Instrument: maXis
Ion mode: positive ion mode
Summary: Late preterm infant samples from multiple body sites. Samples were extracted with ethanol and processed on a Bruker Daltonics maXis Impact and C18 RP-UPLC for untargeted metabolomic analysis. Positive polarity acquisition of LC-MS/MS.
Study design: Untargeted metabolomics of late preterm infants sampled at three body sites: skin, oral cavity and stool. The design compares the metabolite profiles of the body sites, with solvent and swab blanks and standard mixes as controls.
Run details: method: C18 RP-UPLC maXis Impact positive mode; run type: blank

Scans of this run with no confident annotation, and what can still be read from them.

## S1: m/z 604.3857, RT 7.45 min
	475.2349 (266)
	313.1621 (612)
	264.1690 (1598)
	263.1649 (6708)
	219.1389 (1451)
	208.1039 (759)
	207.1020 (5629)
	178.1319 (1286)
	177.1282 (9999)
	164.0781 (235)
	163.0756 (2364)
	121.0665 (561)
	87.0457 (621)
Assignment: Likely Cc1cc(CCC(=O)OCCOCCOCCOC(=O)CCc2cc(C)c(O)c(C(C)(C)C)c2)cc(C(C)(C)C)c1O (C34H50O8, [M+NH4]+).
Possible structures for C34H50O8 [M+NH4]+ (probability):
Cc1cc(CCC(=O)OCCOCCOCCOC(=O)CCc2cc(C)c(O)c(C(C)(C)C)c2)cc(C(C)(C)C)c1O, p=85%
none of these, p=15%
Assigned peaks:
87.0457 C4H7O2+
121.0665 C8H9O+
163.0756 C10H11O2+
177.1282 C12H17O+ (piece *Cc1cc(C)c(O)c(C(C)(C)C)c1)
207.1020 C12H15O3+
219.1389 C14H19O2+ (piece *C(=O)CCc1cc(C)c(O)c(C(C)(C)C)c1)
263.1649 C16H23O3+ (piece *CCOC(=O)CCc1cc(C)c(O)c(C(C)(C)C)c1)

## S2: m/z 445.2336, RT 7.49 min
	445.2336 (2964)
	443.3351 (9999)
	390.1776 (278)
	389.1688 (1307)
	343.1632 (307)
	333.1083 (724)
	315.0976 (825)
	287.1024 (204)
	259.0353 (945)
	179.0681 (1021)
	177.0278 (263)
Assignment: Tentative composition C20H39NaO7P+. Some main peaks are unassigned, so the spectrum may be mixed.

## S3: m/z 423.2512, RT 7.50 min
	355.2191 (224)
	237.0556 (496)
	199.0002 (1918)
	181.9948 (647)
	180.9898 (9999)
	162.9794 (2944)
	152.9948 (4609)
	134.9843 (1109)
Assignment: Tentatively dibutyl 2-dibutoxyphosphorylbutanedioate, CCCCOC(=O)CC(C(=O)OCCCC)P(=O)(OCCCC)OCCCC (C20H39O7P, [M+H]+). This scan alone may not settle the call.
Possible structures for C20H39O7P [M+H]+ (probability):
dibutyl 2-dibutoxyphosphorylbutanedioate, CCCCOC(=O)CC(C(=O)OCCCC)P(=O)(OCCCC)OCCCC, p=58%
none of these, p=42%
Assigned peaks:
134.9843 C3H4O4P+
152.9948 C3H6O5P+
162.9794 C4H4O5P+
180.9898 C4H6O6P+
199.0002 C4H8O7P+

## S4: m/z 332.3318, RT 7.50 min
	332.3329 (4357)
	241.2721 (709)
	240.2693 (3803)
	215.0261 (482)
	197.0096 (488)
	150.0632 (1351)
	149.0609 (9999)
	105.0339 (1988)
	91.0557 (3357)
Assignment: Composition C23H42N+; not identified further. Some main peaks are unassigned, so the spectrum may be mixed.

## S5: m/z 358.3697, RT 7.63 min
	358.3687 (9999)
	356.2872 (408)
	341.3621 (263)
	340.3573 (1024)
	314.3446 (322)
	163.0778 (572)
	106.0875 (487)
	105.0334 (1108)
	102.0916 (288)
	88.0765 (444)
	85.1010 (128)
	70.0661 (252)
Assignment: Composition C22H48NO2+; not identified further.
Assigned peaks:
85.1010 C6H13+
314.3446 C20H44NO+ (C2H4O lost)
340.3573 C22H46NO+ (H2O lost)
358.3687 precursor

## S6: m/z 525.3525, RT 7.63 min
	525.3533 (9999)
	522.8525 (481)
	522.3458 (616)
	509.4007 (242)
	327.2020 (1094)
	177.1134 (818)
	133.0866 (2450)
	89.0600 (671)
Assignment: Small ions: 89.0600 C4H9O2+. Often a marker: 89.0600 (polyethylene glycol unit); isomers are possible. Ranked ion formulas (unconfirmed): C26H54O8P+ 0.09.

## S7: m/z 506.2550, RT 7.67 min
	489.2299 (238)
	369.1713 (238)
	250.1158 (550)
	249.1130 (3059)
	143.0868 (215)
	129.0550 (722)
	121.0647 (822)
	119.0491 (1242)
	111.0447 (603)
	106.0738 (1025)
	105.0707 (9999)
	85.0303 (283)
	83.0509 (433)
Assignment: Tentatively Cc1ccc(C2OCC(C3OC(c4ccc(C)cc4)OC4COC(c5ccc(C)cc5)OC43)O2)cc1 or a related isomer (C30H32O6, [M+NH4]+).
Possible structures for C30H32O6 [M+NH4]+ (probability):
Cc1ccc(C2OCC(C3OC(c4ccc(C)cc4)OC4COC(c5ccc(C)cc5)OC43)O2)cc1, p=19%
none of these, p=81%
Assigned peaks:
83.0509 C5H7O+
105.0707 C8H9+
111.0447 C6H7O2+
119.0491 C8H7O+
121.0647 C8H9O+
129.0550 C6H9O3+
249.1130 C14H17O4+

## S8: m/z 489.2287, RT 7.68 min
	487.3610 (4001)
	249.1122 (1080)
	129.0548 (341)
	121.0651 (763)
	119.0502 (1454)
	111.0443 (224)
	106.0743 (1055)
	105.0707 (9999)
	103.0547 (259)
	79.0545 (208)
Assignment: Tentative composition C30H33O6+. Another ion of the same compound would help confirm this.
Assigned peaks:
105.0707 C8H9+
119.0502 C8H7O+
121.0651 C8H9O+
249.1122 C14H17O4+

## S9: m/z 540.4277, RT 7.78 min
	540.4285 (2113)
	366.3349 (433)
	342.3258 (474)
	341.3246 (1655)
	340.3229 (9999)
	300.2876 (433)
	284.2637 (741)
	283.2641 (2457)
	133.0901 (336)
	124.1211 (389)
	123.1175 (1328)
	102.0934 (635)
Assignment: C31H58NO6+; most likely C31H57NO6 as [M+H]+. No structure assigned. Likely class: Fatty Acyls.
Possible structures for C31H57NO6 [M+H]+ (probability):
CCCCCCCCCCCCCCCC(=O)OCCN1C(C)(C)CC(OC(=O)CCC(=O)O)CC1(C)C (in silico), p=23%
none of these, p=77%
Assigned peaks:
102.0934 C5H12NO+
123.1175 C9H15+
283.2641 C18H35O2+
300.2876 C18H38NO2+
340.3229 C21H42NO2+
366.3349 C23H44NO2+
540.4285 precursor

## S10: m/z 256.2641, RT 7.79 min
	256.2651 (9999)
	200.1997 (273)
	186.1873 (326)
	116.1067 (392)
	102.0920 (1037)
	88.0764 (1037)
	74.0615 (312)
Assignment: Tentatively Palmitamide, CCCCCCCCCCCCCCCC(N)=O or a related isomer (C16H33NO, [M+H]+). Likely class: Fatty Acyls.
Possible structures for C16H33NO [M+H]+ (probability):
Palmitamide, CCCCCCCCCCCCCCCC(N)=O, p=48%
N-methylpentadecanamide, CCCCCCCCCCCCCCC(=O)NC, p=5%
none of these, p=47%
Assigned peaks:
74.0615 C3H8NO+
88.0764 C4H10NO+
102.0920 C5H12NO+
116.1067 C6H14NO+
186.1873 C11H24NO+ (C5H10 lost)
200.1997 C12H26NO+ (C4H8 lost)
256.2651 precursor

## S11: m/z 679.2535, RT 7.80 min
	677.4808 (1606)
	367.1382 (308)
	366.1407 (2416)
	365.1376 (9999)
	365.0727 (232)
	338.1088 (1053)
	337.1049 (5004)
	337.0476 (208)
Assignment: Ranked ion formulas (unconfirmed): C40H39O10+ 0.19.

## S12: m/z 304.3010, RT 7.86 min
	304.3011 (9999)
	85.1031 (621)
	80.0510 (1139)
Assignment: Composition C21H38N+; not identified further. Likely class: Pyridines and derivatives. This scan alone may not settle the call.
Assigned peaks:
80.0510 C5H6N+
85.1031 C6H13+
304.3011 precursor

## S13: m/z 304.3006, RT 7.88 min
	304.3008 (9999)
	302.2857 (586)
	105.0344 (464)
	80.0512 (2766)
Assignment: Tentative composition C21H38N+. Likely class: Pyridines and derivatives.
Assigned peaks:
80.0512 C5H6N+
304.3008 precursor

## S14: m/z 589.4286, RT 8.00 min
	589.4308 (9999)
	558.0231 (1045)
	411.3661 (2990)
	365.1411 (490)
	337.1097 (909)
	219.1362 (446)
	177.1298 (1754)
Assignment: Tentative composition C30H62NaO9+. Another ion of the same compound would help confirm this.

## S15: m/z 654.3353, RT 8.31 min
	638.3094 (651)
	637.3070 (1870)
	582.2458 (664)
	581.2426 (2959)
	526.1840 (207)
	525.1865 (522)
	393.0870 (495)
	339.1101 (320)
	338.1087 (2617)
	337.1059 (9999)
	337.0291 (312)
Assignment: Tentative composition C33H54NO8P2+.

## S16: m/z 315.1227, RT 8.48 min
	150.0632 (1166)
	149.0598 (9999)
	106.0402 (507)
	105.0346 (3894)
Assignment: [M+H]+ of C18H18O5; probably Diethylene glycol dibenzoate, O=C(OCCOCCOC(=O)c1ccccc1)c1ccccc1 or a near isomer.
Possible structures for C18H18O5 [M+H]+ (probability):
Diethylene glycol dibenzoate, O=C(OCCOCCOC(=O)c1ccccc1)c1ccccc1, p=42%
none of these, p=58%
Assigned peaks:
105.0346 C7H5O+
149.0598 C9H9O2+

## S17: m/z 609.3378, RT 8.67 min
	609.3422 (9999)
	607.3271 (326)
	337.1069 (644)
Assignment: Tentative composition C34H50NaO8+.
Assigned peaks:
337.1069 C18H18NaO5+
609.3422 precursor

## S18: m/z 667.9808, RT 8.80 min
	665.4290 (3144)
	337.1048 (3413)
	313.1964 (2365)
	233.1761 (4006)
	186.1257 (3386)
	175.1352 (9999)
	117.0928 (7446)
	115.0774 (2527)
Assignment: Small ions: 117.0928 C6H13O2+, 115.0774 C6H11O2+.

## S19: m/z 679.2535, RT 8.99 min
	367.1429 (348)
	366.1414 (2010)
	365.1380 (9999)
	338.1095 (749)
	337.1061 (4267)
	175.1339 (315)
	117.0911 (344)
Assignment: Ranked ion formulas (unconfirmed): C40H39O10+ 0.14.
